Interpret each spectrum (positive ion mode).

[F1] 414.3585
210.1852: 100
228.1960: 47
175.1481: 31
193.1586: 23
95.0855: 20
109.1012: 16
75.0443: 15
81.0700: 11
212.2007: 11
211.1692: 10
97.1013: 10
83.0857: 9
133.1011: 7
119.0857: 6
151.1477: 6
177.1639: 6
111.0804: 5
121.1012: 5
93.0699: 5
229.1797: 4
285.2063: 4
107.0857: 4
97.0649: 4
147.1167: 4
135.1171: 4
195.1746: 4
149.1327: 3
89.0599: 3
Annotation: Fragment formulas: 228.1960 C13H26NO2+, 210.1852 C13H24NO+, 175.1481 C13H19+. Ion formula probably C24H48NO4+. (p = 0.85). It comes off at 11.2 min.

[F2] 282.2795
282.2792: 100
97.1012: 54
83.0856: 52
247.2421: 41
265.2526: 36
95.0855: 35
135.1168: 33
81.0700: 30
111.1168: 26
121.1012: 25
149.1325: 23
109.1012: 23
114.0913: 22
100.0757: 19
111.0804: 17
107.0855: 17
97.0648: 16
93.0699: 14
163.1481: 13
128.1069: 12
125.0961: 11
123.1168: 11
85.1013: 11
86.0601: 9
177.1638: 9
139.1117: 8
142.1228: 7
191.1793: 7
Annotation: Losses from the precursor: NH3 to 265.2526, H2O + NH3 to 247.2421. A weak lead: FA 18:1 amide, C18H35NO, [M+H]+. (p = 0.52). It comes off at 11.2 min.

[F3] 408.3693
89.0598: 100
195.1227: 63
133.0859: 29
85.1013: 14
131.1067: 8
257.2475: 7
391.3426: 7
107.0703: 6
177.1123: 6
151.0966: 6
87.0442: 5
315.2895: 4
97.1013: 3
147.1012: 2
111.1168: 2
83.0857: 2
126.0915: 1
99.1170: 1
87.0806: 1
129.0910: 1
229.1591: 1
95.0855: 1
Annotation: Fragment formulas: 391.3426 C22H47O5+, 195.1227 C8H19O5+, 151.0966 C6H15O4+, 131.1067 C7H15O2+, 107.0703 C4H11O3+, 85.1013 C6H13+. Tentatively 2-[2-[2-(2-tetradecoxyethoxy)ethoxy]ethoxy]ethanol, CCCCCCCCCCCCCCOCCOCCOCCOCCO or a related isomer (C22H46O5, [M+NH4]+). Class: Organooxygen compounds. (p = 0.63). It comes off at 11.3 min.
Candidates for C22H46O5 [M+NH4]+, with the chance of each: 2-[2-[2-(2-tetradecoxyethoxy)ethoxy]ethoxy]ethanol, CCCCCCCCCCCCCCOCCOCCOCCOCCO: 63%; none of these: 37%

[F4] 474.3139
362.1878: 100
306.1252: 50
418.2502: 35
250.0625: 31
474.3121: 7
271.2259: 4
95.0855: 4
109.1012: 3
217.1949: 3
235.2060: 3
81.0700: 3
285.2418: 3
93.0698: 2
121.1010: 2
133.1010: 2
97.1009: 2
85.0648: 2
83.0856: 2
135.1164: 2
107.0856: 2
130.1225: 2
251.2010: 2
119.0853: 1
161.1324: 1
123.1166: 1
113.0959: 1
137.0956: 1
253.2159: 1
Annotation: Losses from the precursor: C4H8 to 418.2502. Ion formula probably C28H45NO3P+. (p = 0.72). It comes off at 11.3 min.
Candidates for C28H44NO3P [M+H]+, with the chance of each: CC(C)(C)c1ccc(OP(N)(=O)Oc2ccc(C(C)(C)C)cc2C(C)(C)C)c(C(C)(C)C)c1 (in silico): 18%; none of these: 82%

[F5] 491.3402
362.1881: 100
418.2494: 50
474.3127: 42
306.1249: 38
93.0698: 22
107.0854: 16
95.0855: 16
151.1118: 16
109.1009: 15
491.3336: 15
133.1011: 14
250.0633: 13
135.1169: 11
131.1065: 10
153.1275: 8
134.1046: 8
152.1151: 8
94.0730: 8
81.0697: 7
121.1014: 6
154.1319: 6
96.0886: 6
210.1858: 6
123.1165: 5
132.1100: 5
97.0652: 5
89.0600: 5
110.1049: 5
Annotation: Losses from the precursor: NH3 to 474.3127. Ion formula probably C28H48N2O3P+. Another ion of the same compound would help confirm this. (p = 0.69). It comes off at 11.3 min.

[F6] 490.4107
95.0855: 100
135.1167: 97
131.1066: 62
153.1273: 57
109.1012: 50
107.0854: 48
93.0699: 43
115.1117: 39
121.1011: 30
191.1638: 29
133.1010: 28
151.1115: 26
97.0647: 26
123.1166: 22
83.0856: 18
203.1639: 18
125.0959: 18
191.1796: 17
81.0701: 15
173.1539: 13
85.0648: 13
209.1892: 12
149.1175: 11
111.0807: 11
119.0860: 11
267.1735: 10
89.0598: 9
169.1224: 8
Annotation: Assigned ions: 153.1273 C10H17O+, 135.1167 C10H15+, 131.1066 C7H15O2+, 95.0855 C7H11+. Ion formula probably C27H56NO6+. (p = 0.57). It comes off at 11.3 min.

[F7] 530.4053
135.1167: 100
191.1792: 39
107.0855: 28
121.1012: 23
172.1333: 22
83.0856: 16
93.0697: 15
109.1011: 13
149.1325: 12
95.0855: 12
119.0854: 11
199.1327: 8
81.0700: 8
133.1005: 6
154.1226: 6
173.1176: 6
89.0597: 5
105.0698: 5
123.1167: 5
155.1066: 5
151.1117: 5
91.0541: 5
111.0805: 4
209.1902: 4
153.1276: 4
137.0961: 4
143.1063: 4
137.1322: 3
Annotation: Fragment formulas: 191.1792 C14H23+, 135.1167 C10H15+, 107.0855 C8H11+. Ion formula probably C29H56NO7+. (p = 0.58). It comes off at 11.3 min.

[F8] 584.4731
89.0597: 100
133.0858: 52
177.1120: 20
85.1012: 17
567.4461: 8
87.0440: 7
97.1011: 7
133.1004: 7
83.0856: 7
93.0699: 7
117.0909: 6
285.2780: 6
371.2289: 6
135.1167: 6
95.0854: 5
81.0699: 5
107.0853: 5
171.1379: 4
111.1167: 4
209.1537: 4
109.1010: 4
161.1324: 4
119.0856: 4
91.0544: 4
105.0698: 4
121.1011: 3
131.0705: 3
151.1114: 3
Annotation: Fragments: 567.4461 C30H63O9+, 177.1120 C8H17O4+, 133.0858 C6H13O3+, 89.0597 C4H9O2+, 87.0440 C4H7O2+, 85.1012 C6H13+. Tentatively CCCCCCCCCCCCCCOCCOCCOCCOCCOCCOCCOCCOCCO or a related isomer (C30H62O9, [M+NH4]+). (p = 0.62). It comes off at 11.3 min.
Candidates for C30H62O9 [M+NH4]+, with the chance of each: CCCCCCCCCCCCCCOCCOCCOCCOCCOCCOCCOCCOCCO: 62%; none of these: 38%

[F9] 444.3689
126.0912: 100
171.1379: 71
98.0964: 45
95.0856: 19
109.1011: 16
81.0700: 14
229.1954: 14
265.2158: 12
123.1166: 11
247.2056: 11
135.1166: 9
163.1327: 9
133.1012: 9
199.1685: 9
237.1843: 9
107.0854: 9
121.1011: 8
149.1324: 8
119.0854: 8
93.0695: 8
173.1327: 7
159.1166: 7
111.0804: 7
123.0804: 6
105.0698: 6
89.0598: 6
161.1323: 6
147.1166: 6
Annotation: Ion formula probably C25H50NO5+. A better scan would help confirm this. (p = 0.66). It comes off at 11.3 min.

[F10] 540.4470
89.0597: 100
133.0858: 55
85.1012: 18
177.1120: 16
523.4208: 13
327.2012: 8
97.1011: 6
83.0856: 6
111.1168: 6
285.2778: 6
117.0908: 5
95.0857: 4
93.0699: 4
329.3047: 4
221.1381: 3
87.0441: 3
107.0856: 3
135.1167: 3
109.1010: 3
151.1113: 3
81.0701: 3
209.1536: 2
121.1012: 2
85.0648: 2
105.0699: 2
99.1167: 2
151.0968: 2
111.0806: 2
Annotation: Losses from the precursor: NH3 to 523.4208. Tentatively CCCCCCCCCCCCCCOCCOCCOCCOCCOCCOCCOCCO or a related isomer (C28H58O8, [M+NH4]+). (p = 0.51). It comes off at 11.3 min.
Candidates for C28H58O8 [M+NH4]+, with the chance of each: CCCCCCCCCCCCCCOCCOCCOCCOCCOCCOCCOCCO: 51%; none of these: 49%

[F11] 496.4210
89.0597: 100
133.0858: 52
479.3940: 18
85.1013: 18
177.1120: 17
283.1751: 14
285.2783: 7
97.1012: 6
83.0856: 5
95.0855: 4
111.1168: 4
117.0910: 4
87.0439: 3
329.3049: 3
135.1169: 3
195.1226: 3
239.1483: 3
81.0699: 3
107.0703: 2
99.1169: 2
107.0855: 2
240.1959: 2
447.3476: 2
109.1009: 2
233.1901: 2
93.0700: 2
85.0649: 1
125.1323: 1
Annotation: Losses from the precursor: NH3 to 479.3940. Fragment formulas: 479.3940 C26H55O7+, 283.1751 C12H27O7+, 85.1013 C6H13+. Tentatively 3,6,9,12,15,18-Hexaoxadotriacontan-1-ol, CCCCCCCCCCCCCCOCCOCCOCCOCCOCCOCCO or a related isomer (C26H54O7, [M+NH4]+). (p = 0.59). It comes off at 11.4 min.
Candidates for C26H54O7 [M+NH4]+, with the chance of each: 3,6,9,12,15,18-Hexaoxadotriacontan-1-ol, CCCCCCCCCCCCCCOCCOCCOCCOCCOCCOCCO: 59%; none of these: 41%

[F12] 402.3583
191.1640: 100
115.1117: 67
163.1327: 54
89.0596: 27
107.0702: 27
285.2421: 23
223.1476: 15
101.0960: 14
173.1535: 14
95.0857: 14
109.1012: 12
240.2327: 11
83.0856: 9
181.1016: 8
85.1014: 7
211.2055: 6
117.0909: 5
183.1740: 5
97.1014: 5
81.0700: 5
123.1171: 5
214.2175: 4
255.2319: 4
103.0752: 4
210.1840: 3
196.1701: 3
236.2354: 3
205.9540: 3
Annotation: Ion formula probably C23H48NO4+. (p = 0.80). It comes off at 11.4 min.

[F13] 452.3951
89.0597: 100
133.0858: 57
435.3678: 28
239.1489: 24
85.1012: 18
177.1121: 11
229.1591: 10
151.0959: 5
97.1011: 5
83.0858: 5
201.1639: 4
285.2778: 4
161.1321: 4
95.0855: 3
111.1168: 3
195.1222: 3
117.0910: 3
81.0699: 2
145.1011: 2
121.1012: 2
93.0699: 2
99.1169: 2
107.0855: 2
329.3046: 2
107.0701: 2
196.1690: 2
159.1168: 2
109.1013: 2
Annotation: Losses from the precursor: NH3 to 435.3678. Tentatively CCCCCCCCCCCCCCOCCOCCOCCOCCOCCO or a related isomer (C24H50O6, [M+NH4]+). (p = 0.53). It comes off at 11.4 min.
Candidates for C24H50O6 [M+NH4]+, with the chance of each: CCCCCCCCCCCCCCOCCOCCOCCOCCOCCO: 53%; none of these: 47%

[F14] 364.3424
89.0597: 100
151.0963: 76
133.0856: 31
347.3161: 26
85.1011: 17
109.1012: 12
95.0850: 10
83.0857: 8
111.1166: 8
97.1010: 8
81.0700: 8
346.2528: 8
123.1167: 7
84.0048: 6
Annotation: Losses from the precursor: NH3 to 347.3161. Tentatively 2-[2-(2-tetradecoxyethoxy)ethoxy]ethanol, CCCCCCCCCCCCCCOCCOCCOCCO or a related isomer (C20H42O4, [M+NH4]+). Class: Organooxygen compounds. (p = 0.60). It comes off at 11.4 min.
Candidates for C20H42O4 [M+NH4]+, with the chance of each: 2-[2-(2-tetradecoxyethoxy)ethoxy]ethanol, CCCCCCCCCCCCCCOCCOCCOCCO: 60%; none of these: 40%

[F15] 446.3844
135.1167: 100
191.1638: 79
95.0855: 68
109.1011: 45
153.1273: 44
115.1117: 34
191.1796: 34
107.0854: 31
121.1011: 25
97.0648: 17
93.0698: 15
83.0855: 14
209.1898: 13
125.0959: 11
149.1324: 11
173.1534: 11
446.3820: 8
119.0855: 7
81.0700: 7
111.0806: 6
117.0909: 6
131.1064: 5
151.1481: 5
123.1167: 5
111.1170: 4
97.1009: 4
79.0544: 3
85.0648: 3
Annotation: Ion formula probably C25H52NO5+. (p = 0.77). It comes off at 11.4 min.

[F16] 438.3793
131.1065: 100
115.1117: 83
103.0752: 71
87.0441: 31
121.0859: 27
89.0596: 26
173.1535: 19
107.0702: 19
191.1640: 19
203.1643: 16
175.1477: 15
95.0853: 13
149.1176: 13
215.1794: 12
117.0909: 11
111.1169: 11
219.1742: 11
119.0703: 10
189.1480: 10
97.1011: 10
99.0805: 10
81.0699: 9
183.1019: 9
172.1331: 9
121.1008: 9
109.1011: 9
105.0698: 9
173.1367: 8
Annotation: Ion formula probably C23H52NO6+. Another ion of the same compound would help confirm this. (p = 0.81). It comes off at 11.4 min.

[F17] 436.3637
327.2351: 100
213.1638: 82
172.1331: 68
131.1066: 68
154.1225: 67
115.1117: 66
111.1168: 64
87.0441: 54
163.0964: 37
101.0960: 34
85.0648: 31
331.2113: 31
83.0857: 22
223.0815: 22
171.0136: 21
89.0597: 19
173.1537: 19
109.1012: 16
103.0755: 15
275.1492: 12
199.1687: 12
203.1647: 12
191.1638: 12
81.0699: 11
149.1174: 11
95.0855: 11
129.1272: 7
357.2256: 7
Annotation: Ion formula probably C23H50NO6+. A better scan would help confirm this. (p = 0.81). It comes off at 11.5 min.

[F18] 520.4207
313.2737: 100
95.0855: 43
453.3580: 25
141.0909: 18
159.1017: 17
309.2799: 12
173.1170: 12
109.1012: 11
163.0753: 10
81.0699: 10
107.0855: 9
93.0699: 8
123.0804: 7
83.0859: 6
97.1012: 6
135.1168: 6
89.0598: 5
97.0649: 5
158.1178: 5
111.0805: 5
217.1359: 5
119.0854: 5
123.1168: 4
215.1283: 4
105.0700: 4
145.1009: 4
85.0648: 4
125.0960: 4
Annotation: Fragments: 313.2737 C19H37O3+, 95.0855 C7H11+. Ion formula probably C28H58NO7+. (p = 0.58). It comes off at 11.5 min.

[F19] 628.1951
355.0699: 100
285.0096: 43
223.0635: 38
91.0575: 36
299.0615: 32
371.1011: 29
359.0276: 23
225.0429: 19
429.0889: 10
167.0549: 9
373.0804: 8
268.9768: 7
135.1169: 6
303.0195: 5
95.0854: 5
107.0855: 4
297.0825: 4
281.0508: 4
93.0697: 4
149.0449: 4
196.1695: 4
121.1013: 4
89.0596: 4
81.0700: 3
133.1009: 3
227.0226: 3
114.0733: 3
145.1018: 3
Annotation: Reads as siloxane background ion. (p = 0.95). It comes off at 11.6 min.

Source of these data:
Source given for the study: environmental samples
MS platform: Q Exactive
Preparation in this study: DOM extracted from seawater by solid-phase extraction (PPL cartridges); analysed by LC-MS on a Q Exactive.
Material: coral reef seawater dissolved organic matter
Setting: coral reef
Extract: solid-phase extraction (PPL)
Method: Q Exactive LC-MS
Title: DOM - Curacao Coral Reef
